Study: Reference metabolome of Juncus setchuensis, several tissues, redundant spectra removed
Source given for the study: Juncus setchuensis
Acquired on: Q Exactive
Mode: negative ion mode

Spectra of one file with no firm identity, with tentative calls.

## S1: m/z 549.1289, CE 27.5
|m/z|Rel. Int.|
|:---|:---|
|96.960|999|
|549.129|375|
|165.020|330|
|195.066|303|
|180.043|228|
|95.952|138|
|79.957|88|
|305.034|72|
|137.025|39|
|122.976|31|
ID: Tentative formulas, best first: C22H29O14S- (97% of fragment height). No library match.

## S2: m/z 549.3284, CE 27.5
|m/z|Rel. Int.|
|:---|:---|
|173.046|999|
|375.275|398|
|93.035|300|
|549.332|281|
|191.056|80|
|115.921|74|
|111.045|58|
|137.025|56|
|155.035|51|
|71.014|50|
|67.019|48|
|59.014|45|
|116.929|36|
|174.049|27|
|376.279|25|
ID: Best ion formula, uncertain: C27H49O11-.
Annotated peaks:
- 59.014: C2H3O2-
- 67.019: C4H3O-
- 71.014: C3H3O2-
- 93.035: C6H5O-
- 111.045: C6H7O2-
- 137.025: C7H5O3-
- 155.035: C7H7O4-
- 173.046: C7H9O5-
- 191.056: C7H11O6-
- 375.275: C20H39O6-
- 549.332: C27H49O11- precursor

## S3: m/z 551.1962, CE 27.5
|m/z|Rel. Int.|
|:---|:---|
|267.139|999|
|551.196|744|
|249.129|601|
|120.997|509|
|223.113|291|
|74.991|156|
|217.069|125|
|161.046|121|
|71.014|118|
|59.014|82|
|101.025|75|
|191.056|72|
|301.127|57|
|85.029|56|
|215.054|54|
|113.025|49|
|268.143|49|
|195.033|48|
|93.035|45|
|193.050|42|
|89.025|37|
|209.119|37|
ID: Low-mass fragments fit 161.046 C6H9O5-, 101.025 C4H5O3-, 85.029 C4H5O2-, 71.014 C3H3O2-, 59.014 C2H3O2-. Formula: undetermined. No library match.

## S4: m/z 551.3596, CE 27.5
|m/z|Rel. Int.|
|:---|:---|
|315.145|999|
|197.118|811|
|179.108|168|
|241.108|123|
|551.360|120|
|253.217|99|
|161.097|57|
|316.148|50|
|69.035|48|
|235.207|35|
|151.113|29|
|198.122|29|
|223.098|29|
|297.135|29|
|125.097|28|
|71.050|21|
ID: Best ion formula, uncertain: C31H51O8-.
Annotated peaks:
- 69.035: C4H5O-
- 161.097: C11H13O-
- 179.108: C11H15O2-
- 197.118: C11H17O3-
- 241.108: C12H17O5-
- 253.217: C16H29O2-
- 315.145: C15H23O7-
- 551.360: C31H51O8- precursor

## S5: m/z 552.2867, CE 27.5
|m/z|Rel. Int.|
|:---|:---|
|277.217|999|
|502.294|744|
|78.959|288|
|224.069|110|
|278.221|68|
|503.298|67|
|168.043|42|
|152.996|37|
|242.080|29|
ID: Tentatively the lipid LPC 18:3 (C26H48NO7P, [M+Cl]-).
Annotated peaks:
- 277.217: C18H29O2-

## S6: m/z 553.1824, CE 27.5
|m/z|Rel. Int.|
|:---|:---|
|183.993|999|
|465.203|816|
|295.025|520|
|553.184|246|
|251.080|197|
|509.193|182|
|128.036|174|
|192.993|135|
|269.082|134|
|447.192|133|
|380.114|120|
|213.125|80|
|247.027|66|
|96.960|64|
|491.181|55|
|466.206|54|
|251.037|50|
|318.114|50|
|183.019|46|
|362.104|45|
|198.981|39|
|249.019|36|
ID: Losses from the precursor: CO2 to 509.193. Low-mass fragments fit 128.036 C5H6NO3-. Formula: undetermined. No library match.

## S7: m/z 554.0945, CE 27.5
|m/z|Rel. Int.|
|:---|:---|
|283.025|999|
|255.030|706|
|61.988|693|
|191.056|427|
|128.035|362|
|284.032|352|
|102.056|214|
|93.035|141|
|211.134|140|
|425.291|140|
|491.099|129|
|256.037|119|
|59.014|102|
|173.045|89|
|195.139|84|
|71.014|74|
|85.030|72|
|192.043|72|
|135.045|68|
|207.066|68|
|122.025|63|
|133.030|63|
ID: Low-mass fragments fit 128.035 C5H6NO3-, 122.025 C6H4NO2-, 102.056 C4H8NO2-, 93.035 C6H5O-, 85.030 C4H5O2-, 71.014 C3H3O2-, 59.014 C2H3O2-. Formula: undetermined. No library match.

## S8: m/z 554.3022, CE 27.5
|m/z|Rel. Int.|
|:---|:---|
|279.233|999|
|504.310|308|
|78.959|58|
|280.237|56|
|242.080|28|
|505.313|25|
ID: Probably LPC 18:2, C26H50NO7P, as [M+Cl]-.
Annotated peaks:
- 279.233: C18H31O2-

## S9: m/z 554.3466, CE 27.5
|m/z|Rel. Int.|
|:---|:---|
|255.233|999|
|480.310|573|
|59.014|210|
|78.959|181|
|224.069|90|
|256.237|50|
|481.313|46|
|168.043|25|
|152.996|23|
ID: Probably LPC 16:0, C24H50NO7P, as [M+CH3COO]-.
Annotated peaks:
- 59.014: C2H3O2-
- 78.959: O3P-
- 224.069: C7H15NO5P-
- 255.233: C16H31O2-
- 480.310: C23H47NO7P-

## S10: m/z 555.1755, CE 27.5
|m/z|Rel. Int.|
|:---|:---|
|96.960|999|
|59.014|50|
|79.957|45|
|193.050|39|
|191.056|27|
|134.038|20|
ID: Tentative formulas, best first: C22H35O14S- (83% of fragment height). If C22H35O14S-: peaks explained: 96.960 HO4S-, 59.014 C2H3O2-. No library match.

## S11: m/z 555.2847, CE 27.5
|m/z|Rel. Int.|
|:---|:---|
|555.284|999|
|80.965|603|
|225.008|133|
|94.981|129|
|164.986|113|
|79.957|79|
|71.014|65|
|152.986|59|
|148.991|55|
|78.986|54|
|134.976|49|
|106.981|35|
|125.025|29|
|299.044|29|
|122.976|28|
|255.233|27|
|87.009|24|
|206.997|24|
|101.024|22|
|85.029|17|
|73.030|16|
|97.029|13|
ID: Tentatively the lipid SQMG 16:0 (C25H48O11S, [M-H]-).
Annotated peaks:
- 71.014: C3H3O2-
- 78.986: CH3O2S-
- 80.965: HO3S-
- 94.981: CH3O3S-
- 106.981: C2H3O3S-
- 122.976: C2H3O4S-
- 125.025: C6H5O3-
- 134.976: C3H3O4S-
- 148.991: C4H5O4S-
- 152.986: C3H5O5S-
- 164.986: C4H5O5S-
- 225.008: C6H9O7S-
- 255.233: C16H31O2-
- 299.044: C9H15O9S-
- 555.284: C25H47O11S- precursor

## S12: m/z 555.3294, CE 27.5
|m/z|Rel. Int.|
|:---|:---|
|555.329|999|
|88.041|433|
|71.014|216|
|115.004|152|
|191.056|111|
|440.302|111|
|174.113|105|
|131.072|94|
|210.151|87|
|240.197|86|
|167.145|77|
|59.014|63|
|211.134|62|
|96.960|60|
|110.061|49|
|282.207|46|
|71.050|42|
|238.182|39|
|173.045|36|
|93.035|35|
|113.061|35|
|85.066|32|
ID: Low-mass fragments fit 167.145 C11H19O-, 131.072 C6H11O3-, 115.004 C4H3O4-, 113.061 C6H9O2-, 110.061 C6H8NO-, 93.035 C6H5O-, 88.041 C3H6NO2-, 85.066 C5H9O-, 71.050 C4H7O-, 71.014 C3H3O2-, 59.014 C2H3O2-. Formula: undetermined. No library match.

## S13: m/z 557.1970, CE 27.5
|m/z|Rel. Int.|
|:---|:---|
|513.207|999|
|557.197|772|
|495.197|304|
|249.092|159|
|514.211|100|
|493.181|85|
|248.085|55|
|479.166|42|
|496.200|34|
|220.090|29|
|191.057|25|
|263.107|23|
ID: Losses from the precursor: CO2 to 513.207. Tentative formulas, best first: C28H33N2O8S- (91% of fragment height). If right, neutral C28H34N2O8S, [M-H]-. If C28H33N2O8S-: main product ions: 513.207 C27H33N2O6S-, 495.197 C27H31N2O5S-, 493.181 C27H29N2O5S-, 479.166 C26H27N2O5S-. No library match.

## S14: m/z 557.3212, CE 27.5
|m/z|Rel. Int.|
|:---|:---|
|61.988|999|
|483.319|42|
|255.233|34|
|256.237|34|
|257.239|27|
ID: Tentative formulas, best first: C24H50N2O10P- (76% of fragment height). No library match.

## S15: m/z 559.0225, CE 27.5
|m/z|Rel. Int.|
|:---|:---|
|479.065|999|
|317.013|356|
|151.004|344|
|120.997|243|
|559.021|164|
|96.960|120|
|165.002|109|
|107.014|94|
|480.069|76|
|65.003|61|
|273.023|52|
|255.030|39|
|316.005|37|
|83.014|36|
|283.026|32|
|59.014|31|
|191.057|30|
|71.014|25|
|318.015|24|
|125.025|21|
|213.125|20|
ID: Losses from the precursor: SO3 to 479.065. Tentative formulas, best first: C21H19O14S2- (91% of fragment height). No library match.

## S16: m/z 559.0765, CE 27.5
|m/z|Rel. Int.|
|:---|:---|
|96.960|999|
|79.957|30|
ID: Best ion formula, uncertain: C22H23O15S-.
Annotated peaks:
- 96.960: HO4S-

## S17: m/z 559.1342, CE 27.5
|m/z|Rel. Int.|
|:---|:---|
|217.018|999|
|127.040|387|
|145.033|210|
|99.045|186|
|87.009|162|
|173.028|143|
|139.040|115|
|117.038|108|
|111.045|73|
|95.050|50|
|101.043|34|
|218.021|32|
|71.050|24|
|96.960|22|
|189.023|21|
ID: Low-mass fragments fit 139.040 C7H7O3-, 127.040 C6H7O3-, 111.045 C6H7O2-, 99.045 C5H7O2-, 87.009 C3H3O3-. Formula: undetermined. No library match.

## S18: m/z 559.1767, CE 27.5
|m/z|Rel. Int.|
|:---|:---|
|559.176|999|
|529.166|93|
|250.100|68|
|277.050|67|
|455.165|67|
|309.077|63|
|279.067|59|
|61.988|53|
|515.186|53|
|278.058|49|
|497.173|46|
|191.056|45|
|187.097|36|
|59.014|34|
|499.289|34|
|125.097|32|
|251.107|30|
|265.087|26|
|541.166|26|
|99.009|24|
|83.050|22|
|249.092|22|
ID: Losses from the precursor: CH2O to 529.166. Low-mass fragments fit 125.097 C8H13O-, 99.009 C4H3O3-, 83.050 C5H7O-, 59.014 C2H3O2-. Tentative formulas, best first: C27H31N2O9S- (87% of fragment height). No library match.

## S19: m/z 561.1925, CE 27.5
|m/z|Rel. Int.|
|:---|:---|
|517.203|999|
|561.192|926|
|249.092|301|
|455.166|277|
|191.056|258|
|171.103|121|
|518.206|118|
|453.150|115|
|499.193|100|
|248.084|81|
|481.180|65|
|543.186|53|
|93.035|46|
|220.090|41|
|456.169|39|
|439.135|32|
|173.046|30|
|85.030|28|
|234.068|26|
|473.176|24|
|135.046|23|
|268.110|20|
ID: Losses from the precursor: CO2 to 517.203. Tentative formulas, best first: C35H29O7- (81% of fragment height). If right, neutral C35H30O7, [M-H]-. If C35H29O7-: fragment formulas: 517.203 C34H29O5-, 499.193 C34H27O4-, 455.166 C32H23O3-, 453.150 C32H21O3-, 249.092 C17H13O2-, 191.056 C7H11O6-, 171.103 C9H15O3-, 93.035 C6H5O-. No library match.

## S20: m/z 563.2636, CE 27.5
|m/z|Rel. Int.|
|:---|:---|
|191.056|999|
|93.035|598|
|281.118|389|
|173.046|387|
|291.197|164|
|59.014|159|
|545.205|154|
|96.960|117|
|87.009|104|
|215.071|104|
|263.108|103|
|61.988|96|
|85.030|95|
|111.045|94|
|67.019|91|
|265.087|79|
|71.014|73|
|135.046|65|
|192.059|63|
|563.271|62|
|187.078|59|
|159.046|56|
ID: Low-mass fragments fit 173.046 C7H9O5-, 111.045 C6H7O2-, 93.035 C6H5O-, 87.009 C3H3O3-, 85.030 C4H5O2-, 71.014 C3H3O2-, 67.019 C4H3O-, 59.014 C2H3O2-. Formula: undetermined. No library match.

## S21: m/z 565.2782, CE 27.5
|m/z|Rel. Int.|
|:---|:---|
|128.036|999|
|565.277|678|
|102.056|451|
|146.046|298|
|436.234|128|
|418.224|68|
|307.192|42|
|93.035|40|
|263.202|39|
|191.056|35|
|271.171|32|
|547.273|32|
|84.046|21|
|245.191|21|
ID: Low-mass fragments fit 146.046 C5H8NO4-, 128.036 C5H6NO3-, 102.056 C4H8NO2-. Tentative formulas, best first: C28H41N2O10- (90% of fragment height). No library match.

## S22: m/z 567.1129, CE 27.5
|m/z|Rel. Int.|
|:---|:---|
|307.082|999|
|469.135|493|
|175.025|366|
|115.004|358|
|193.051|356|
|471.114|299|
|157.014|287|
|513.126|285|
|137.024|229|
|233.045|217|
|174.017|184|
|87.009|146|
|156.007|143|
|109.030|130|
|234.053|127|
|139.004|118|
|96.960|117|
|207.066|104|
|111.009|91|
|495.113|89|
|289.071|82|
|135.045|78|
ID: Low-mass fragments fit 157.014 C6H5O5-, 115.004 C4H3O4-, 111.009 C5H3O3-, 109.030 C6H5O2-, 87.009 C3H3O3-. Formula: undetermined. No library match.
